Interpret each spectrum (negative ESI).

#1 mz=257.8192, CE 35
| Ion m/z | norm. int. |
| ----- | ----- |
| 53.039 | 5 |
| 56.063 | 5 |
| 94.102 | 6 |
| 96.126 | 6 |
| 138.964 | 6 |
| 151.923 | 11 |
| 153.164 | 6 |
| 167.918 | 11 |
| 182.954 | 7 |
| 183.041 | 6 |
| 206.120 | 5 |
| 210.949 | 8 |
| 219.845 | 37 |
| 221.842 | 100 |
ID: Likely inorganic or metal-containing ion. (p = 0.80). tR 105 s.

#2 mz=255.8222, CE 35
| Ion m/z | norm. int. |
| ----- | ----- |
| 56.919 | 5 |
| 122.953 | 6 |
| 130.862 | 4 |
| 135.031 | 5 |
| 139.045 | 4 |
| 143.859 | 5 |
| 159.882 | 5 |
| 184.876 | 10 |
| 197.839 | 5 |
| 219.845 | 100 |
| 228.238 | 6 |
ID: Likely inorganic or metal-containing ion. (p = 0.65). tR 105 s.

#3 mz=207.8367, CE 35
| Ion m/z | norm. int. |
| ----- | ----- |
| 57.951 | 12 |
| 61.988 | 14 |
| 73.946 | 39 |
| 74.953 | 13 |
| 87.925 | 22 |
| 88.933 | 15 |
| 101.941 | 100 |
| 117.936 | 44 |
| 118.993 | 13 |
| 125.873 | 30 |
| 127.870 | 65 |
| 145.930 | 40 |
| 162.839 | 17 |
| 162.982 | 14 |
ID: Likely inorganic or metal-containing ion. (p = 0.80) The spectrum may be mixed. tR 105 s.

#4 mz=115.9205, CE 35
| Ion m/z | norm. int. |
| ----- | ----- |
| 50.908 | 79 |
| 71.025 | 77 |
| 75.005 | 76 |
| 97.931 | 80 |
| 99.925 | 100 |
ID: Likely inorganic or metal-containing ion. (p = 0.65). tR 105 s.

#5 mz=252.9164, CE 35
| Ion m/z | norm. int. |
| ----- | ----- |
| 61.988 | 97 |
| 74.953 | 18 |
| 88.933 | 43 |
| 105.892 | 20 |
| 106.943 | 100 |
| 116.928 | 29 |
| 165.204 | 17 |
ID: Likely inorganic or metal-containing ion. (p = 0.80). tR 106 s.

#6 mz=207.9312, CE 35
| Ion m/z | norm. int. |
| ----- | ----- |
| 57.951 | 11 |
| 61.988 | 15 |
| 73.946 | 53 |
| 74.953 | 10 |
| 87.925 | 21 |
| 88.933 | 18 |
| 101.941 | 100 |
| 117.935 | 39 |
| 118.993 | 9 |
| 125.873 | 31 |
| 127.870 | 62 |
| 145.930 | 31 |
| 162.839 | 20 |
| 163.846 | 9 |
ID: Likely inorganic or metal-containing ion. (p = 0.80). tR 106 s.

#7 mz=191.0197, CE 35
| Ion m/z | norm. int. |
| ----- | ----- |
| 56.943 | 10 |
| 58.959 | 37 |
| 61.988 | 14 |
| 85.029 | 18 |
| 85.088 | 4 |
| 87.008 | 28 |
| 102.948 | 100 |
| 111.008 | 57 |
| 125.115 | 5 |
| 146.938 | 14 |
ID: Ion formula C6H7O7-; adduct and structure open. This scan alone may not settle the call. Much of the strong signal is not assigned to this ion. tR 107 s.

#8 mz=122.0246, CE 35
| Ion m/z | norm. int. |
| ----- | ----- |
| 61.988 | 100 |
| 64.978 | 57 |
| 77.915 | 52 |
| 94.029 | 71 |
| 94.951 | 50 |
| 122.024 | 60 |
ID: Tentative composition C6H4NO2-. This scan alone may not settle the call. Much of the strong signal is not assigned to this ion. tR 107 s.

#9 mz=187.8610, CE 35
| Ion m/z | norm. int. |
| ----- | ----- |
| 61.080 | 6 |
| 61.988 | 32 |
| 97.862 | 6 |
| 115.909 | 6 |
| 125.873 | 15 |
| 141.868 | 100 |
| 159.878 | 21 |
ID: Likely inorganic or metal-containing ion. (p = 0.80). tR 107 s.

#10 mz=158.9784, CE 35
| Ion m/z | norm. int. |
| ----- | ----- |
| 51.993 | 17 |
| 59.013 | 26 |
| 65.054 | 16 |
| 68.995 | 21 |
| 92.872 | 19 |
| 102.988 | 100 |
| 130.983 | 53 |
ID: Probably not a sample metabolite as such: magnesium adduct ion, MgC3H3O6-. This scan alone may not settle the call. (p = 0.84). tR 107 s.

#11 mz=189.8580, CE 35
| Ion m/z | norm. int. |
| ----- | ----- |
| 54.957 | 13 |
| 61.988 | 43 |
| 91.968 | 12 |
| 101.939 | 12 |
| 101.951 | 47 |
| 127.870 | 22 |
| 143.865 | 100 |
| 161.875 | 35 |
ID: Likely inorganic or metal-containing ion. (p = 0.80). tR 107 s.

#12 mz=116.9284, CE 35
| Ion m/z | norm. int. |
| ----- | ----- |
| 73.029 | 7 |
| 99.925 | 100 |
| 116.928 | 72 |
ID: Likely inorganic or metal-containing ion. This scan alone may not settle the call. (p = 0.78). tR 108 s.

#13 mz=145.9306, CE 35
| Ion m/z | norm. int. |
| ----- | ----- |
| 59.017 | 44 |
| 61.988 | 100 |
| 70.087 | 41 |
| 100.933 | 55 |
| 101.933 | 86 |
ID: Likely inorganic or metal-containing ion. This scan alone may not settle the call. (p = 0.78). tR 108 s.

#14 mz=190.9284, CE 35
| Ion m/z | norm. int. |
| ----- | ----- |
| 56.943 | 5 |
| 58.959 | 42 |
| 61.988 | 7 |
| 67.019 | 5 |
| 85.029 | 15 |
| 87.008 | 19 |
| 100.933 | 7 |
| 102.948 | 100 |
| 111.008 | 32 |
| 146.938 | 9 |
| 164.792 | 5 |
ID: Likely inorganic or metal-containing ion. (p = 0.80). tR 108 s.

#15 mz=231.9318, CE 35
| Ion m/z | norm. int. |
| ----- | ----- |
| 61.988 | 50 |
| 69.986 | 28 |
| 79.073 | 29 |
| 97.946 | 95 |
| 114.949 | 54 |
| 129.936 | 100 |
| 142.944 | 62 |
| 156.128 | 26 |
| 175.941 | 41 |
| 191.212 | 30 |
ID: Likely inorganic or metal-containing ion. (p = 0.80). tR 108 s.

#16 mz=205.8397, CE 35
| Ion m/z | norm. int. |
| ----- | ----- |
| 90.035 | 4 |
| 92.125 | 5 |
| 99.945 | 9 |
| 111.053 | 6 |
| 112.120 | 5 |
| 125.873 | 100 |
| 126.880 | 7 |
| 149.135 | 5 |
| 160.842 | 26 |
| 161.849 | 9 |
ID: Likely inorganic or metal-containing ion. (p = 0.80). tR 109 s.

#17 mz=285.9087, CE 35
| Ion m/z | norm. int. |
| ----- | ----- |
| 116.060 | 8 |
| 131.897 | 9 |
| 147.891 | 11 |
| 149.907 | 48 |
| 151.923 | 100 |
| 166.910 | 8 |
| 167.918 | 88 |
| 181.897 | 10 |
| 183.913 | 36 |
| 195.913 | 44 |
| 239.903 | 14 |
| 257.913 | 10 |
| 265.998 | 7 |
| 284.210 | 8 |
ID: Likely inorganic or metal-containing ion. (p = 0.80). tR 109 s.

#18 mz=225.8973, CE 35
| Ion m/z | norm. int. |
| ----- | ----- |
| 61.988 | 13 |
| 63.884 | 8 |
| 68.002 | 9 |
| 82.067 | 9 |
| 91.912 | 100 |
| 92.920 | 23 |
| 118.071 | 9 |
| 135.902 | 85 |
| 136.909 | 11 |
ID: Likely inorganic or metal-containing ion. (p = 0.80). tR 109 s.

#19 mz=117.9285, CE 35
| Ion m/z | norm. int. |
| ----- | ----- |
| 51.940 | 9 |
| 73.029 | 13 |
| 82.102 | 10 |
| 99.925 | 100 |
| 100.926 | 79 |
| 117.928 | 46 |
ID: Likely inorganic or metal-containing ion. (p = 0.80). tR 109 s.

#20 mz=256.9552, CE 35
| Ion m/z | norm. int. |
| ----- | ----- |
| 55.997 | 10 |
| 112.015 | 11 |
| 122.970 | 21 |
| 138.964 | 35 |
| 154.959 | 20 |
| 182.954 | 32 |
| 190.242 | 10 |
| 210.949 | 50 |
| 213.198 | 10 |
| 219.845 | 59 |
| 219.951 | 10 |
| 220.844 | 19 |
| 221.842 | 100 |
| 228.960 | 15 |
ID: Likely inorganic or metal-containing ion. (p = 0.80). tR 109 s.

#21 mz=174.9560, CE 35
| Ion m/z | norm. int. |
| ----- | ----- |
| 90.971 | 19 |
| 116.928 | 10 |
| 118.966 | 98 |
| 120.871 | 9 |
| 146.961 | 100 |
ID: Probably not a sample metabolite as such: calcium adduct ion, CaC3H3O6-. (p = 0.89). tR 110 s.

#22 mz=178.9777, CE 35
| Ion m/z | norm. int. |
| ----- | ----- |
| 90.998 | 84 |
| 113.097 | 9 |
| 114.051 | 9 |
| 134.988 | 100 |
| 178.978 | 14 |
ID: Likely inorganic or metal-containing ion. This scan alone may not settle the call. (p = 0.78). tR 110 s.

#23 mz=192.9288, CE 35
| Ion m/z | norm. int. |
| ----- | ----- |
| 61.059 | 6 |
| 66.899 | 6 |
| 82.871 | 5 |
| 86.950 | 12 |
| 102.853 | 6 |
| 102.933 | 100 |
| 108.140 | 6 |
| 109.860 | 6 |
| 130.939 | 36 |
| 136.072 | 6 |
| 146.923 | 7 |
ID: Likely inorganic or metal-containing ion. (p = 0.80). tR 110 s.

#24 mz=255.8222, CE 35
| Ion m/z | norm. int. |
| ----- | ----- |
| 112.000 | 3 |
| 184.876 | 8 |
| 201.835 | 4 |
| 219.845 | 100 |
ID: Likely inorganic or metal-containing ion. (p = 0.80). tR 111 s.

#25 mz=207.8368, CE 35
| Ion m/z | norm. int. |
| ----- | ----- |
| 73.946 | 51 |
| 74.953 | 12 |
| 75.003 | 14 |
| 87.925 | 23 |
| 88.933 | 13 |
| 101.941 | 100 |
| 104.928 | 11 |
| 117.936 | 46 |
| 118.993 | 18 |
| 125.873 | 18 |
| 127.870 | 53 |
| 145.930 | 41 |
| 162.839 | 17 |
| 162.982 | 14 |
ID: Likely inorganic or metal-containing ion. (p = 0.80) The spectrum may be mixed. tR 111 s.

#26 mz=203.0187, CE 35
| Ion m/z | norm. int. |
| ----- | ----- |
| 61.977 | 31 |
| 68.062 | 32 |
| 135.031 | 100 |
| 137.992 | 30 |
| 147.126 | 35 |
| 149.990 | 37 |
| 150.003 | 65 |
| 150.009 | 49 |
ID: Ion formula C6H4N4NaO3-; adduct and structure open. This ion alone may not settle the call. Much of the strong signal is not assigned to this ion. tR 111 s.

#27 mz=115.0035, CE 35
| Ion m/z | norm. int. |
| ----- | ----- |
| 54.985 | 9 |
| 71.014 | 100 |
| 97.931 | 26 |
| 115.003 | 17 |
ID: C4H3O4-; most likely C4H4O4 as [M-H]-. No structure assigned. (p = 0.77). tR 112 s.
Fragment ions: 71.014 C3H3O2- loss of CO2; 115.003 precursor
Structure candidates for C4H4O4 [M-H]-, most likely first: 34% Fumaric acid, O=C(O)C=CC(=O)O; 66% none of these

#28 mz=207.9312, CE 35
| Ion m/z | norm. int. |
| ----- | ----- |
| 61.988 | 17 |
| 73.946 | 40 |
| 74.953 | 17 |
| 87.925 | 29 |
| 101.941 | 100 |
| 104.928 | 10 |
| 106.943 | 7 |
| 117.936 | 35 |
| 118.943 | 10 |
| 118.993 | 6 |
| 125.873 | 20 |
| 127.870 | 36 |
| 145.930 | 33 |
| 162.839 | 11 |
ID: Likely inorganic or metal-containing ion. (p = 0.80). tR 112 s.

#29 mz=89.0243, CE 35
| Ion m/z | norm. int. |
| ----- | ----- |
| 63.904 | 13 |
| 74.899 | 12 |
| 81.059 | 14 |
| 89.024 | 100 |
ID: Ion formula C3H5O3-; adduct and structure open. This scan alone may not settle the call. tR 112 s.

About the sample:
Species: Vibrio cholerae
Instrument: Thermo Fusion Orbitrap
Material: bacterial cells
Strain: N16961 background
Method: rp neg
Run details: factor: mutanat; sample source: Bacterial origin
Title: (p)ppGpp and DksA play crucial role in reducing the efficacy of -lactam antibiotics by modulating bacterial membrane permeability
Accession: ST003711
